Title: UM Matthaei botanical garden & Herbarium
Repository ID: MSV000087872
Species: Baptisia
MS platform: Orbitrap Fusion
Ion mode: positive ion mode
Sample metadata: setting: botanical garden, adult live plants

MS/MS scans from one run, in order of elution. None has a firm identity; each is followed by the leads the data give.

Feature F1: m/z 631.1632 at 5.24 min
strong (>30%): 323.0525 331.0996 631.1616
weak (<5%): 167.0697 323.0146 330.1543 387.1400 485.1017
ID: Likely formula C28H32O15 ([M+Na]+, ion C28H32NaO15+).
Chance of each structure for C28H32O15 [M+Na]+: COc1ccc(-c2oc3cc(OC4OC(CO)C(O)C(O)C4OC4OC(C)C(O)C(O)C4O)cc(O)c3c(=O)c2O)cc1: 0.10 | none of these: 0.90
Peaks: 167.0697 C9H11O3+ | 323.0525 C16H12NaO6+ | 331.0996 C12H20NaO9+ | 631.1616 C28H32NaO15+ precursor

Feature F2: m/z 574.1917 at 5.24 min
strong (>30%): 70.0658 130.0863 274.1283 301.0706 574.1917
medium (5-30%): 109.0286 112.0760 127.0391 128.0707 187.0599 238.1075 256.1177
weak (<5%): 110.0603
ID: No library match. No confident formula. Small ions: 130.0863 C6H12NO2+, 128.0707 C6H10NO2+, 127.0391 C6H7O3+, 112.0760 C6H10NO+, 109.0286 C6H5O2+.

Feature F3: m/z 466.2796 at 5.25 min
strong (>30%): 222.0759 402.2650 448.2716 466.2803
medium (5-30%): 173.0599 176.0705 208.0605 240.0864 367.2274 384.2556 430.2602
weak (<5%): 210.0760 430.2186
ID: Likely formula C25H39NO7 ([M+H]+, ion C25H40NO7+).
Peaks: 173.0599 C11H9O2+ | 176.0705 C10H10NO2+ | 208.0605 C10H10NO4+ | 210.0760 C10H12NO4+ | 222.0759 C11H12NO4+ | 240.0864 C11H14NO5+ | 367.2274 C24H31O3+ loss of CH9NO4 | 402.2650 C24H36NO4+ loss of CH2O2 + H2O | 430.2602 C25H36NO5+ loss of 2 H2O | 466.2803 C25H40NO7+ precursor

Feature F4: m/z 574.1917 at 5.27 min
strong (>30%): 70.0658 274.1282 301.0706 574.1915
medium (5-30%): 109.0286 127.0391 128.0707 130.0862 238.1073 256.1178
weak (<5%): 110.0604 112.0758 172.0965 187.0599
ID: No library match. No confident formula. Small ions: 130.0862 C6H12NO2+, 128.0707 C6H10NO2+, 127.0391 C6H7O3+, 112.0758 C6H10NO+, 110.0604 C6H8NO+, 109.0286 C6H5O2+.

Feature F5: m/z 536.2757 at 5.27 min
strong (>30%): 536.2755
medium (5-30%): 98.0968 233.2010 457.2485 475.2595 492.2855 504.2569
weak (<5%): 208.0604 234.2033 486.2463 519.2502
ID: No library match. Tentative formulas, best first: C30H38N3O6+ (80% of fragment height). The first would be C30H37N3O6 as [M+H]+. Under C30H38N3O6+: peaks explained: 519.2502 C30H35N2O6+, 492.2855 C29H38N3O4+, 475.2595 C29H35N2O4+, 457.2485 C29H33N2O3+, 233.2010 C15H25N2+, 208.0604 C10H10NO4+, 98.0968 C6H12N+. Mass differences fit CO2 to 492.2855.

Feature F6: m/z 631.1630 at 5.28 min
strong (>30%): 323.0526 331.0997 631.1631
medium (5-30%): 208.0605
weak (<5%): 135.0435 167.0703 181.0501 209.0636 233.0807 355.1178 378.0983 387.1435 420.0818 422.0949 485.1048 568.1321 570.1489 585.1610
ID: Likely formula C28H32O15 ([M+Na]+, ion C28H32NaO15+).
Chance of each structure for C28H32O15 [M+Na]+: COc1ccc(-c2oc3cc(OC4OC(CO)C(O)C(O)C4OC4OC(C)C(O)C(O)C4O)cc(O)c3c(=O)c2O)cc1: 0.10 | none of these: 0.90
Peaks: 135.0435 C8H7O2+ | 167.0703 C9H11O3+ | 181.0501 C9H9O4+ | 233.0807 C13H13O4+ | 323.0526 C16H12NaO6+ | 331.0997 C12H20NaO9+ | 355.1178 C20H19O6+ | 387.1435 C21H23O7+ | 485.1048 C22H22NaO11+ loss of C6H10O4 | 631.1631 C28H32NaO15+ precursor

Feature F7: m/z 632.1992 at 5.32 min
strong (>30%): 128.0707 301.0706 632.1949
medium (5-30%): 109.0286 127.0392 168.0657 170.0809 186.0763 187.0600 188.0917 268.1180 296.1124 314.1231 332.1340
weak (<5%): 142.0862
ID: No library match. Tentative formulas, best first: C30H34NO14+ (94% of fragment height). Small ions: 170.0809 C8H12NO3+, 168.0657 C8H10NO3+, 128.0707 C6H10NO2+, 127.0392 C6H7O3+, 109.0286 C6H5O2+.

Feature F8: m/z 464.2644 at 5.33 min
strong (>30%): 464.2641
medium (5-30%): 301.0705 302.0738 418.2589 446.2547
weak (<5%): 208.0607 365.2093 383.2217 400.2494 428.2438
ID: The ion is C25H38NO7+. A better scan would help confirm this.

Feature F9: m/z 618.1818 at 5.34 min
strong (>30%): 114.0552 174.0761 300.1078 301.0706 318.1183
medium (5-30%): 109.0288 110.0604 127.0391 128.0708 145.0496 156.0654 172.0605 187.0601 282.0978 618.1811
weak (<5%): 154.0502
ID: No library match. Tentative formulas, best first: C29H32NO14+ (100% of fragment height). Under C29H32NO14+: peaks explained: 318.1183 C13H20NO8+, 301.0706 C16H13O6+, 300.1078 C13H18NO7+, 282.0978 C13H16NO6+, 187.0601 C8H11O5+, 174.0761 C7H12NO4+, 172.0605 C7H10NO4+, 156.0654 C7H10NO3+, 154.0502 C7H8NO3+, 145.0496 C6H9O4+, 127.0391 C6H7O3+, 109.0288 C6H5O2+.

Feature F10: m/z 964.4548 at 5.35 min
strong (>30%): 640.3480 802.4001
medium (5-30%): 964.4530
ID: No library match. No confident formula. Mass differences fit C6H10O5 to 802.4001, C12H20O10 to 640.3480.

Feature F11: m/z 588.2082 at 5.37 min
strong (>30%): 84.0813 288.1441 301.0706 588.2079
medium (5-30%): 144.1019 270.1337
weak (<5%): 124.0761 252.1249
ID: Tentative composition C29H34NO12+. A better scan would help confirm this.
Peaks: 270.1337 C13H20NO5+ | 288.1441 C13H22NO6+ | 301.0706 C16H13O6+ | 588.2079 C29H34NO12+ precursor

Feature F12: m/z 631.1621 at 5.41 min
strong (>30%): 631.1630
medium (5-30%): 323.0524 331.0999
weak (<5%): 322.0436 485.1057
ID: Likely formula C28H32O15 ([M+Na]+, ion C28H32NaO15+).
Chance of each structure for C28H32O15 [M+Na]+: COc1ccc(-c2oc3cc(OC4OC(CO)C(O)C(O)C4OC4OC(C)C(O)C(O)C4O)cc(O)c3c(=O)c2O)cc1: 0.10 | none of these: 0.90
Peaks: 323.0524 C16H12NaO6+ | 331.0999 C12H20NaO9+ | 485.1057 C22H22NaO11+ loss of C6H10O4 | 631.1630 C28H32NaO15+ precursor

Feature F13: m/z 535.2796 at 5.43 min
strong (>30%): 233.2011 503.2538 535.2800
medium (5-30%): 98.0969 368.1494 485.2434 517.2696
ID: Likely formula C31H38N2O6 ([M+H]+, ion C31H39N2O6+).
Chance of each structure for C31H38N2O6 [M+H]+: COc1cc(C(CC(=O)N2CCCC3=CC4CC(CN5CCCCC45)C32)c2oc(C)cc(=O)c2O)ccc1O (in silico): 0.11 | none of these: 0.89
Peaks: 98.0969 C6H12N+ | 233.2011 C15H25N2+ | 368.1494 C21H22NO5+ loss of C10H17NO | 485.2434 C30H33N2O4+ loss of CH6O2 | 503.2538 C30H35N2O5+ loss of CH4O | 517.2696 C31H37N2O5+ loss of H2O | 535.2800 C31H39N2O6+ precursor

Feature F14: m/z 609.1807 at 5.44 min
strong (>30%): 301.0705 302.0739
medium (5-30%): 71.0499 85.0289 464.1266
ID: The ion is C28H33O15+.

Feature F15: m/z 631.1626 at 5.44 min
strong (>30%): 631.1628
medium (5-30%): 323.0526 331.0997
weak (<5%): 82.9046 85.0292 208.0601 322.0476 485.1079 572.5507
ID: Likely formula C28H32O15 ([M+Na]+, ion C28H32NaO15+).
Chance of each structure for C28H32O15 [M+Na]+: COc1ccc(-c2oc3cc(OC4OC(CO)C(O)C(O)C4OC4OC(C)C(O)C(O)C4O)cc(O)c3c(=O)c2O)cc1: 0.10 | none of these: 0.90
Peaks: 85.0292 C4H5O2+ | 323.0526 C16H12NaO6+ | 331.0997 C12H20NaO9+ | 485.1079 C24H21O11+ loss of C4H11NaO4 | 631.1628 C28H32NaO15+ precursor

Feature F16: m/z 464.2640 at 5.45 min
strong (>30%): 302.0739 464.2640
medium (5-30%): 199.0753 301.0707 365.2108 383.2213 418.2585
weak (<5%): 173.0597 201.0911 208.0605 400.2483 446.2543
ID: Tentative composition C25H38NO7+. A better scan would help confirm this.

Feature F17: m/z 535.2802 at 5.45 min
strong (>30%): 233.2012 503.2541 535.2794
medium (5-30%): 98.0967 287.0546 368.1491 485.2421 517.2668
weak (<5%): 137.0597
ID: Likely formula C31H38N2O6 ([M+H]+, ion C31H39N2O6+).
Chance of each structure for C31H38N2O6 [M+H]+: COc1cc(C(CC(=O)N2CCCC3=CC4CC(CN5CCCCC45)C32)c2oc(C)cc(=O)c2O)ccc1O (in silico): 0.11 | none of these: 0.89
Peaks: 98.0967 C6H12N+ | 137.0597 C8H9O2+ | 233.2012 C15H25N2+ | 287.0546 C15H11O6+ | 368.1491 C21H22NO5+ loss of C10H17NO | 485.2421 C30H33N2O4+ loss of CH6O2 | 503.2541 C30H35N2O5+ loss of CH4O | 535.2794 C31H39N2O6+ precursor

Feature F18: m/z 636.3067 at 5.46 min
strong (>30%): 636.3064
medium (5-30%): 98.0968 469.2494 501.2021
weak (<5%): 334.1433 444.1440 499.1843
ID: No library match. Tentative formulas, best first: C38H42N3O6+ (91% of fragment height). Small ions: 98.0968 C6H12N+.

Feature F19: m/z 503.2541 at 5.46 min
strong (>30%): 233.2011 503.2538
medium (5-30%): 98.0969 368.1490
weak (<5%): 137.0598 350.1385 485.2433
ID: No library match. Tentative formulas, best first: C30H35N2O5+ (96% of fragment height). Under C30H35N2O5+: fragments: 485.2433 C30H33N2O4+, 368.1490 C21H22NO5+, 350.1385 C21H20NO4+, 233.2011 C15H25N2+, 137.0598 C8H9O2+, 98.0969 C6H12N+. Mass differences fit H2O to 485.2433.

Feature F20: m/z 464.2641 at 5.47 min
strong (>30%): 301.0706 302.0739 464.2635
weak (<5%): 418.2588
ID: Tentative composition C25H38NO7+. A better scan would help confirm this. Some main peaks are unassigned, so the spectrum may be mixed.

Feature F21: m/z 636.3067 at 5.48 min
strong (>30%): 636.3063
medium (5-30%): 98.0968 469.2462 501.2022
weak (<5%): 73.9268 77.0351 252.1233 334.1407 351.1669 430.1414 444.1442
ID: Tentative composition C28H48N3O11S+. What was isolated is the M+2 isotope of that ion.

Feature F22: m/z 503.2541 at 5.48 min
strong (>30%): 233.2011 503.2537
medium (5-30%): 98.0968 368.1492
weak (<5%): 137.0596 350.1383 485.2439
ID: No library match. Tentative formulas, best first: C30H35N2O5+ (100% of fragment height). Under C30H35N2O5+: peaks explained: 485.2439 C30H33N2O4+, 368.1492 C21H22NO5+, 350.1383 C21H20NO4+, 233.2011 C15H25N2+, 137.0596 C8H9O2+, 98.0968 C6H12N+. Mass differences fit H2O to 485.2439.

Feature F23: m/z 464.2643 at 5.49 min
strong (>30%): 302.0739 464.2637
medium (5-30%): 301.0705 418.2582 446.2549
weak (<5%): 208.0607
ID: Tentative composition C25H38NO7+. A better scan would help confirm this. Some main peaks are unassigned, so the spectrum may be mixed.

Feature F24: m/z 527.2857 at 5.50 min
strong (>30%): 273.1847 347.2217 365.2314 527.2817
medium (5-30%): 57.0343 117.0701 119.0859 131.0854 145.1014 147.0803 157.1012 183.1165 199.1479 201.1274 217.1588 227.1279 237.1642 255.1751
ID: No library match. Tentative formulas, best first: C27H43O10+ (96% of fragment height). Under C27H43O10+: assigned ions: 365.2314 C21H33O5+, 347.2217 C21H31O4+, 273.1847 C18H25O2+, 255.1751 C18H23O+, 237.1642 C18H21+, 227.1279 C12H19O4+, 217.1588 C15H21O+, 201.1274 C14H17O+, 199.1479 C15H19+, 183.1165 C14H15+, 157.1012 C12H13+, 147.0803 C10H11O+, 145.1014 C11H13+, 131.0854 C10H11+, 119.0859 C9H11+, 117.0701 C9H9+, 57.0343 C3H5O+. Mass differences fit C6H12O6 to 347.2217.

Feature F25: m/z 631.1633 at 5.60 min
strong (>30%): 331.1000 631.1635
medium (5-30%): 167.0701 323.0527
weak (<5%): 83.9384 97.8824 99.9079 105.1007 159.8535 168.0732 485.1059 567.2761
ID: Likely formula C28H32O15 ([M+Na]+, ion C28H32NaO15+).
Chance of each structure for C28H32O15 [M+Na]+: COc1ccc(-c2oc3cc(OC4OC(CO)C(O)C(O)C4OC4OC(C)C(O)C(O)C4O)cc(O)c3c(=O)c2O)cc1: 0.10 | none of these: 0.90
Peaks: 167.0701 C9H11O3+ | 323.0527 C16H12NaO6+ | 331.1000 C12H20NaO9+ | 485.1059 C22H22NaO11+ loss of C6H10O4 | 631.1635 C28H32NaO15+ precursor
